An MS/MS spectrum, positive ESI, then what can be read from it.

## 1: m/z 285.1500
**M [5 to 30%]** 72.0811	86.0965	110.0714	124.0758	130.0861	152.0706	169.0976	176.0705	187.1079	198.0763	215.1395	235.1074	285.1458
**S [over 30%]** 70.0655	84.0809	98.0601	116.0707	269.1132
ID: Low-mass fragments fit 86.0965 C5H12N+, 84.0809 C5H10N+, 72.0811 C4H10N+, 70.0655 C4H8N+. Often a marker: 86.0965 (leucine or isoleucine immonium), 84.0809 (lysine or pipecolate immonium), 70.0655 (proline immonium); isomers are possible. No formula scored well. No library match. Retention time: 31 s.

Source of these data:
Organism or sample type: Mus musculus
Acquired on: Q Exactive
Preparation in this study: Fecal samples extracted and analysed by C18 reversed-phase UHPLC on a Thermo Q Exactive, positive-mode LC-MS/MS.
Latitude and longitude as deposited: 42.06 N, 87.67 W
Medium: regular chow diet
Time: before sleep disruption
Strain: C57BL/6N
Material: feces
Treatment: control (no sleep disruption)
Method: C18 RP UHPLC, Q Exactive, positive mode
Study: ONR MouseStudy
Tags: Sleep Disruption
Repository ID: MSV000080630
